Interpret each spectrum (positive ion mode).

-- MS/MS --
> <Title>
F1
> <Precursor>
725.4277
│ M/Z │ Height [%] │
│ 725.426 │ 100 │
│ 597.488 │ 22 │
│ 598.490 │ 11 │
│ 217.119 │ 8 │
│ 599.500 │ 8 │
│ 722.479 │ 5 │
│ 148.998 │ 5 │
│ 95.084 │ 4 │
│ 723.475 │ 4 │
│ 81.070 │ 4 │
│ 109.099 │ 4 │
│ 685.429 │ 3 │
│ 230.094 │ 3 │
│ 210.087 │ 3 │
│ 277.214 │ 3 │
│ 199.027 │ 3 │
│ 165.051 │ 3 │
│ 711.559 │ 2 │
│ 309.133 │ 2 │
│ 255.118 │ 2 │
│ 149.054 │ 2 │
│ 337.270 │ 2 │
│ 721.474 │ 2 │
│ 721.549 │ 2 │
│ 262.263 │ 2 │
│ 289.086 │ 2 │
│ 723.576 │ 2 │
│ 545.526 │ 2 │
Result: Best ion formula, uncertain: C42H61O10+. A better scan would help confirm this. Observed at 12.0 min.

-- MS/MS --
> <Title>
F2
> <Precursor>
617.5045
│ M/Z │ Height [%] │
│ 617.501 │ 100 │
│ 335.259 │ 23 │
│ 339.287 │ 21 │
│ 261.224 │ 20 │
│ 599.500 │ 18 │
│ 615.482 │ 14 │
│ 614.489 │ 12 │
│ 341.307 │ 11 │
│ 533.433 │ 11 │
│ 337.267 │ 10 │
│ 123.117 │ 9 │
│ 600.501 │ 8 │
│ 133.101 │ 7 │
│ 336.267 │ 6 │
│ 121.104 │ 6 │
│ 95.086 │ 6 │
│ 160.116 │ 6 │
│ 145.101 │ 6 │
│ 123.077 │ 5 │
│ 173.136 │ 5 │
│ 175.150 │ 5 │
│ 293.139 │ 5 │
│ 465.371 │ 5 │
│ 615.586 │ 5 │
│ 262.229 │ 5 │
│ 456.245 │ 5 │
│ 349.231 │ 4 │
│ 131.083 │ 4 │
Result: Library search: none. Formula: undetermined. Low-mass fragments fit 145.101 C11H13+, 133.101 C10H13+, 123.117 C9H15+, 95.086 C7H11+. Observed at 12.0 min.

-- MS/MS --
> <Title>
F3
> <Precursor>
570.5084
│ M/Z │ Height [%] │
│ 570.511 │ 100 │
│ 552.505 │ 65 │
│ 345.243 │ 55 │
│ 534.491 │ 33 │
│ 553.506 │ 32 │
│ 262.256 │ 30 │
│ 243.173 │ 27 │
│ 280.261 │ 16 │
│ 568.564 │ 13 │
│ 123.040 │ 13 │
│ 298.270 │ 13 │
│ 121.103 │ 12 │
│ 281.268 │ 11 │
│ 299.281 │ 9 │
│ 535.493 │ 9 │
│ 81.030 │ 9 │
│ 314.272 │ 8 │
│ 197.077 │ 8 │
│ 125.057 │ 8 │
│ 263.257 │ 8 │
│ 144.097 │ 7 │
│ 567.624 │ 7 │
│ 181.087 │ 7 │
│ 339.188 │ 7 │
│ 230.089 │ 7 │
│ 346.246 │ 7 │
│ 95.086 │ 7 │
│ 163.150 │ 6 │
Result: Ion formula C34H68NO5+; adduct and structure open. Observed at 12.1 min.

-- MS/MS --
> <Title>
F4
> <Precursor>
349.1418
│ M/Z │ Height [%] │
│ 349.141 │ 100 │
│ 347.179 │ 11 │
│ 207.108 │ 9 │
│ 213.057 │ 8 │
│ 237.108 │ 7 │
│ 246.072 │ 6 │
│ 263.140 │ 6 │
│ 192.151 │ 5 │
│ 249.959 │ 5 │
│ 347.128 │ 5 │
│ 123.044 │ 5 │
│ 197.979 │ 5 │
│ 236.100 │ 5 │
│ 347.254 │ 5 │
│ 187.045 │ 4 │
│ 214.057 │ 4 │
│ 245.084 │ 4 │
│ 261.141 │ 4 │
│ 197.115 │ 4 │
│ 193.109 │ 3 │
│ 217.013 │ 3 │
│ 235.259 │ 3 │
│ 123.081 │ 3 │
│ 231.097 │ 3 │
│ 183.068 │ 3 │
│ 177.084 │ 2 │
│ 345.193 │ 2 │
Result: Ion formula C20H22NaO4+; adduct and structure open. Another ion of the same compound would help confirm this. Observed at 12.1 min.

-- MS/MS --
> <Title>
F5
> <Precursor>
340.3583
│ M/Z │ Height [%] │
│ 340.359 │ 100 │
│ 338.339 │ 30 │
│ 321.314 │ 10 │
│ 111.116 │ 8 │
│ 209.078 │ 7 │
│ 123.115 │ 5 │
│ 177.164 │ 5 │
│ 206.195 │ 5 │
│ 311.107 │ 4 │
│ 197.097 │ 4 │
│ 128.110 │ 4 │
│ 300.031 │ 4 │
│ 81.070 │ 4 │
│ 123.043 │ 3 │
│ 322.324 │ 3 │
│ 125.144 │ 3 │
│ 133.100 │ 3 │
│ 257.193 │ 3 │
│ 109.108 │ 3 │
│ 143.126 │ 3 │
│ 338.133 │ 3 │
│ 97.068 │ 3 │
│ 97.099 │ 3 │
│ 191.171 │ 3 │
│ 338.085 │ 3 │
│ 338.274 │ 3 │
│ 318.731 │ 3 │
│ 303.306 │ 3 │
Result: Ion formula C22H46NO+; adduct and structure open. A better scan would help confirm this. Observed at 12.1 min.

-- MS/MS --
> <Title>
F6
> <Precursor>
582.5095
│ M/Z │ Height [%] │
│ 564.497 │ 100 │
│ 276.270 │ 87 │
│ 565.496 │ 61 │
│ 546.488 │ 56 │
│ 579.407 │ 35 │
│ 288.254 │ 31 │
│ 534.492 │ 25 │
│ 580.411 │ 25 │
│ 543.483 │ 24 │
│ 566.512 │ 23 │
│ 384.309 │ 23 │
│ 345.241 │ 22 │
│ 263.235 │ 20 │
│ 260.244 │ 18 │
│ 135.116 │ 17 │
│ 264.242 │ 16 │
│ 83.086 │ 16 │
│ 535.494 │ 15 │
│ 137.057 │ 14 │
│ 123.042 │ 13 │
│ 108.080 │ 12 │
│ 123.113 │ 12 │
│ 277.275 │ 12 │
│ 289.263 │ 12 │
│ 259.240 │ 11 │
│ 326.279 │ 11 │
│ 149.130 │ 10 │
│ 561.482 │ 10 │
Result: Best ion formula, uncertain: C35H68NO5+. Observed at 12.1 min.
Fragment ions: 564.497 C35H66NO4+; 546.488 C35H64NO3+; 384.309 C22H42NO4+; 288.254 C16H34NO3+; 276.270 C19H34N+; 263.235 C18H31O+; 135.116 C10H15+; 108.080 C7H10N+; 83.086 C6H11+

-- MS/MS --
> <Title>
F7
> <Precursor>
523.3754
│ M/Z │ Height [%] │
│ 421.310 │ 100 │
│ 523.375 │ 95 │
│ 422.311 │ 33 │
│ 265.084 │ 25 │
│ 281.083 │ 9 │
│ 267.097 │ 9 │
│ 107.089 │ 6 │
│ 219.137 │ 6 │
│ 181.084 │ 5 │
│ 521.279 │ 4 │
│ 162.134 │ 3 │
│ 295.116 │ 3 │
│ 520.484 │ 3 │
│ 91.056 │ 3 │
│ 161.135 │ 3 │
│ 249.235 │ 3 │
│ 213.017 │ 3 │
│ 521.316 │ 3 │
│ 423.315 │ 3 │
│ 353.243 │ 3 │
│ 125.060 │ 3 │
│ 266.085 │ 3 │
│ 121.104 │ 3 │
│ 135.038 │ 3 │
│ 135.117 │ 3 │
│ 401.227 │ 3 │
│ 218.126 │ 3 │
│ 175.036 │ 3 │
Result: Best ion formula, uncertain: C32H52NaO4+. Observed at 12.1 min.
Fragment ions: 523.375 C32H52NaO4+ (precursor); 181.084 C8H14NaO3+

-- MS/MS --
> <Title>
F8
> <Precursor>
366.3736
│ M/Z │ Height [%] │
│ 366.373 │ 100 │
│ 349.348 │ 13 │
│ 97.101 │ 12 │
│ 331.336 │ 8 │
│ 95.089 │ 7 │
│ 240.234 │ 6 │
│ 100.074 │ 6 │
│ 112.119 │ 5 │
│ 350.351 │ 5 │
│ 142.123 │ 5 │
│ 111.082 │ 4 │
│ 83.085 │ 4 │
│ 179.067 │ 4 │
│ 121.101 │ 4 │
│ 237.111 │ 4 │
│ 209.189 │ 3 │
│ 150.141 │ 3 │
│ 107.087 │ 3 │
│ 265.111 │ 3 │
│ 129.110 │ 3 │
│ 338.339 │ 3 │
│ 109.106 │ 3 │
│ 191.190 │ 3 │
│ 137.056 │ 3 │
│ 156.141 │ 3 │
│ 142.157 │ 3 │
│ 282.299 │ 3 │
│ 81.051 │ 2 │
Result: Tentatively the lipid FA 24:1 amide (C24H47NO, [M+H]+). Observed at 12.1 min.

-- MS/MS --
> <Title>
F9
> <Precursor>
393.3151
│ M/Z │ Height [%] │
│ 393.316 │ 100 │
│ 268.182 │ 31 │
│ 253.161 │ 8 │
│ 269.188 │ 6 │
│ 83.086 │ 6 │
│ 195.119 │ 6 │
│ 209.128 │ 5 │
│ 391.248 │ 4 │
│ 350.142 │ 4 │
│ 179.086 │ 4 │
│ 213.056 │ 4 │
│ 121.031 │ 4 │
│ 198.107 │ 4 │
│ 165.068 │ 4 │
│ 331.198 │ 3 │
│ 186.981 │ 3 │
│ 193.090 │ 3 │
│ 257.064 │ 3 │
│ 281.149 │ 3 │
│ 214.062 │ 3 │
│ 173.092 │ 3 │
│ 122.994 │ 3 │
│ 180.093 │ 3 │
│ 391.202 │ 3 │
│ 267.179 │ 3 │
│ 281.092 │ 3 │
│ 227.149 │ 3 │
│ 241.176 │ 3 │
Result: Best ion formula, uncertain: C28H41O+. A better scan would help confirm this. Observed at 12.2 min.

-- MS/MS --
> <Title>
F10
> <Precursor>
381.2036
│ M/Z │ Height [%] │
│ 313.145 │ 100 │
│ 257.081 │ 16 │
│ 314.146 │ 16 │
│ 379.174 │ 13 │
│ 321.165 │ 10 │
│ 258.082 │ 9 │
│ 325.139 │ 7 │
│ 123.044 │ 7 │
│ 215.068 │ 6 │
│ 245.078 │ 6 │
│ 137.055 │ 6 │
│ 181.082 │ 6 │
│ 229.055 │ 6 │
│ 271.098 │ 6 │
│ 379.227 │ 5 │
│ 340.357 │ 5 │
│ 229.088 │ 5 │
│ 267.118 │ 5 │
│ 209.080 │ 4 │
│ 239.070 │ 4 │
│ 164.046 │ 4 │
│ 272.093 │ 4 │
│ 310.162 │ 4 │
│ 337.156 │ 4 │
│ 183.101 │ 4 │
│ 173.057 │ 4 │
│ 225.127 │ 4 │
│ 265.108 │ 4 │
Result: Ion C22H30NaO4+, likely [M+Na]+ of C22H30O4; structure open. Observed at 12.2 min.

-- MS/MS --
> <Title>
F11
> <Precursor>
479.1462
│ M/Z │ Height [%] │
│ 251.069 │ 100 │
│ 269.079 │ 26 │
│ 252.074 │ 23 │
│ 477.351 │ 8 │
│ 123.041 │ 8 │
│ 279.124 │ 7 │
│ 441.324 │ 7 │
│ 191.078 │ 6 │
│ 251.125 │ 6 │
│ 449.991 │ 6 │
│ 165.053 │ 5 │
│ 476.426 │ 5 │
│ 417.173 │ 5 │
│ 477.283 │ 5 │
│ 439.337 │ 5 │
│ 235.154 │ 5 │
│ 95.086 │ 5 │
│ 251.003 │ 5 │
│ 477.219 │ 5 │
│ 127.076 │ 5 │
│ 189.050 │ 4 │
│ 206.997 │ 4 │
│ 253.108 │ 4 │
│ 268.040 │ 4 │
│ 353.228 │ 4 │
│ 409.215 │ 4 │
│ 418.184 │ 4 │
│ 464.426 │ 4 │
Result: Best ion formula, uncertain: C28H24NaO6+. A better scan would help confirm this. Observed at 12.3 min.
Fragment ions: 269.079 C14H14NaO4+; 253.108 C13H17O5+; 165.053 C7H10NaO3+; 127.076 C7H11O2+; 123.041 C5H8NaO2+; 95.086 C7H11+

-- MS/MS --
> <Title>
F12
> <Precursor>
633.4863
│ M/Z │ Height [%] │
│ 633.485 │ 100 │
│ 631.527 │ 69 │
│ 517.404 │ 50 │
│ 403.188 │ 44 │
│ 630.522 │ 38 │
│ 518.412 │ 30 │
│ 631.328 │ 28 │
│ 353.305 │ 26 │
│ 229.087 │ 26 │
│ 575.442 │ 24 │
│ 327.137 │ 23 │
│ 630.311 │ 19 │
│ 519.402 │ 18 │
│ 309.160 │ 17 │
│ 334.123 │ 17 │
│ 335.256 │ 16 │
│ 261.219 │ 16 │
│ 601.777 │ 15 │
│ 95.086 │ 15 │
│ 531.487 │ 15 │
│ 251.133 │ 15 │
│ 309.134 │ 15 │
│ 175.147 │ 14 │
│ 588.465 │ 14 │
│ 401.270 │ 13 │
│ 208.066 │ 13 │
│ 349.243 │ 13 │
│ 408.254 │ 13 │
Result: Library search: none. Formula: undetermined. Losses from the precursor: CH3NO to 588.465. Low-mass fragments fit 95.086 C7H11+. Observed at 12.3 min.

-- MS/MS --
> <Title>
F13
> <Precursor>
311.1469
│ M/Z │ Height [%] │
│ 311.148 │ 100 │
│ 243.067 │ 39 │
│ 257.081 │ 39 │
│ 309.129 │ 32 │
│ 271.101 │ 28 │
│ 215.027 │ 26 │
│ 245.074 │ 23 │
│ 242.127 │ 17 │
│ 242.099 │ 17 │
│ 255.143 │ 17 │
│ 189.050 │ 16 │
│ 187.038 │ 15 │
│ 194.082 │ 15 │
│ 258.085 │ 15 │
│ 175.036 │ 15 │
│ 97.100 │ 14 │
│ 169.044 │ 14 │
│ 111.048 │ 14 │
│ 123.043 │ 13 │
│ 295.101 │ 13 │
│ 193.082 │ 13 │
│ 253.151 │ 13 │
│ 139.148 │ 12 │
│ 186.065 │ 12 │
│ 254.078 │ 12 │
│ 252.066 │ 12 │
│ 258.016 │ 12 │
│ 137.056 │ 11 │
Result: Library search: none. Formula: undetermined. Low-mass fragments fit 139.148 C10H19+. Observed at 12.3 min.

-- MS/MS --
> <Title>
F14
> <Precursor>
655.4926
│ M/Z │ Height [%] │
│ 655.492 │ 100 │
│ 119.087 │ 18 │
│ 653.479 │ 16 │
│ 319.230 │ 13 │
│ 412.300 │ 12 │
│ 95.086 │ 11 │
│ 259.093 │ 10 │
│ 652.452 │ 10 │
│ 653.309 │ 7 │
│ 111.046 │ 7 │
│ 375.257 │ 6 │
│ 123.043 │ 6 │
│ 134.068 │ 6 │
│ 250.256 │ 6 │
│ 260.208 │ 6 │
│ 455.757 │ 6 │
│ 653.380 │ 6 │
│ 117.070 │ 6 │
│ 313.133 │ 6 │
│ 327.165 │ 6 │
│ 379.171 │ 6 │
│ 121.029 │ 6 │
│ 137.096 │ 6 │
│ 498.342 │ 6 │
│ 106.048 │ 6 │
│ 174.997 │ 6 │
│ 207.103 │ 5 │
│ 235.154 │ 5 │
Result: Best ion formula, uncertain: C41H67O6+. Observed at 12.3 min.

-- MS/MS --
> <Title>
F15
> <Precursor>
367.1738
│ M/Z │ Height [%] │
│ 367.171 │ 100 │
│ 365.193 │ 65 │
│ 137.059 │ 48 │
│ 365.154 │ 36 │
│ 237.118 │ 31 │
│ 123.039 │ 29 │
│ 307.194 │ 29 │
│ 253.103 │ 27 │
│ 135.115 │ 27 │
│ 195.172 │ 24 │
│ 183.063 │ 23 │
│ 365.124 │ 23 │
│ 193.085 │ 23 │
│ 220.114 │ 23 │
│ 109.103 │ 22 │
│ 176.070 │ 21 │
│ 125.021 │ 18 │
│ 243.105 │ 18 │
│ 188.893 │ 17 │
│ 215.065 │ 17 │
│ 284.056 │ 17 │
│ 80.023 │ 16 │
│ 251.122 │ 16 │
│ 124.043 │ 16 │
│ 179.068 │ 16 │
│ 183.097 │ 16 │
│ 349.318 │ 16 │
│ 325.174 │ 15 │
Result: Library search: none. Formula: undetermined. Low-mass fragments fit 80.023 C3H2N3+. Observed at 12.3 min.

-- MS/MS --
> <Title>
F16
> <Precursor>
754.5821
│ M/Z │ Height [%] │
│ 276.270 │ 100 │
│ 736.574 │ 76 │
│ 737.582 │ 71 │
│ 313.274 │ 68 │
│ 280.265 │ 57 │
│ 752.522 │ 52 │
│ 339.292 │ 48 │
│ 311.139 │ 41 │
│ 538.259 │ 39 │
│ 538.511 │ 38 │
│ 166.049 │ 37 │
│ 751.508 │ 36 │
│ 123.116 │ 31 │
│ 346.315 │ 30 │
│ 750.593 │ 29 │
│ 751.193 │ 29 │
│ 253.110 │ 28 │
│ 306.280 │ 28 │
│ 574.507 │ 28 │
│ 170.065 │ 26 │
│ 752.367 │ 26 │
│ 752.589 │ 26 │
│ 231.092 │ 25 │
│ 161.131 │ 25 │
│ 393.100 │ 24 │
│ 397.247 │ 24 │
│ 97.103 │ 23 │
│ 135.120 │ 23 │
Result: Tentatively the lipid HexCer 37:3;O3 (C43H79NO9, [M+H]+). Observed at 12.3 min.
Fragment ions: 737.582 C43H79NO8+•; 736.574 C43H78NO8+; 574.507 C33H68NO6+; 538.511 C38H66O+•; 397.247 C21H35NO6+•; 339.292 C24H37N+•; 313.274 C19H37O3+; 306.280 C20H36NO+; 280.265 C18H34NO+; 276.270 C19H34N+; 253.110 C16H15NO2+•; 170.065 C4H12NO6+; 166.049 C8H8NO3+; 123.116 C9H15+

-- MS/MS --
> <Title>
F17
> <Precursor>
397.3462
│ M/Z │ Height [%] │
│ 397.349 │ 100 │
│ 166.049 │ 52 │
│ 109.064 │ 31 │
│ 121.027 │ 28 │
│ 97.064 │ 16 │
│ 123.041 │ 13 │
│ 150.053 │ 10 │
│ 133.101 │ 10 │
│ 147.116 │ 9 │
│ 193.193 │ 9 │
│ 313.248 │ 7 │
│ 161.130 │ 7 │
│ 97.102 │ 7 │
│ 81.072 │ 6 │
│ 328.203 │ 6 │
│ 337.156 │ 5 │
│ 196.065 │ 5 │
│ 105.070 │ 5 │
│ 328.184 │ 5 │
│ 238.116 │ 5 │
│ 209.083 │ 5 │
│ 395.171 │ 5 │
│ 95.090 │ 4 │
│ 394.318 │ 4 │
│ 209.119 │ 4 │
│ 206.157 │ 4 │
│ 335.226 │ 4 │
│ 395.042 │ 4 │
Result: Best ion formula, uncertain: C28H45O+. A better scan would help confirm this. Observed at 12.4 min.

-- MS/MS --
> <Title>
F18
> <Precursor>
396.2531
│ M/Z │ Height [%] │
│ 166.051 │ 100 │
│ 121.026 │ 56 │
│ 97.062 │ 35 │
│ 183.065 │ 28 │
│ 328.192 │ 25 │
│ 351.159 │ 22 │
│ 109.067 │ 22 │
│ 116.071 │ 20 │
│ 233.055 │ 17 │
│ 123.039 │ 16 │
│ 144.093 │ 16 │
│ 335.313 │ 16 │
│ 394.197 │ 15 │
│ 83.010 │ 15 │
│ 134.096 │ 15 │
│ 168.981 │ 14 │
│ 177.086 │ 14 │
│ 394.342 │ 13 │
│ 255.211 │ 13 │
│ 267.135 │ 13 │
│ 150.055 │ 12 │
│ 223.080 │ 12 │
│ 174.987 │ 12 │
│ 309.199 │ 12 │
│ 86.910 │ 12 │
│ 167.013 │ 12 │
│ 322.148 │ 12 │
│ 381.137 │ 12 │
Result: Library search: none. Formula: undetermined. Losses from the precursor: C5H8 to 328.192. Low-mass fragments fit 134.096 C9H12N+, 116.071 C5H10NO2+. Observed at 12.4 min.

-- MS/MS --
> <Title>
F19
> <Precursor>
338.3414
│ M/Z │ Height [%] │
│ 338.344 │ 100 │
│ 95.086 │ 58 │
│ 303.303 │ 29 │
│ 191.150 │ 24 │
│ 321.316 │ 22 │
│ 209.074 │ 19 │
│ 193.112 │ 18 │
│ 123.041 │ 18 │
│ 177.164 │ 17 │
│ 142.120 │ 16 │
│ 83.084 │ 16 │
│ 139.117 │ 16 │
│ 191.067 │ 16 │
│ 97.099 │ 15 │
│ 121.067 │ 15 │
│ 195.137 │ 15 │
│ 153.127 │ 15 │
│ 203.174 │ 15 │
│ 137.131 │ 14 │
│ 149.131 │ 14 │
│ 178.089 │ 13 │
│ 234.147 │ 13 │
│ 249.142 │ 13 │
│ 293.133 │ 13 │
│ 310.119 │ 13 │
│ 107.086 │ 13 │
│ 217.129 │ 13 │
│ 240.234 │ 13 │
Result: Best ion formula, uncertain: C22H44NO+. Observed at 12.4 min.

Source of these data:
Source: Citrus sinensis
Instrument: maXis 4G
Preparation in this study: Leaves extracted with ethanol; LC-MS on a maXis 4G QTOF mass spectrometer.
Method: maXis 4G LC-MS
Material: leaf
Extract: ethanol
Title: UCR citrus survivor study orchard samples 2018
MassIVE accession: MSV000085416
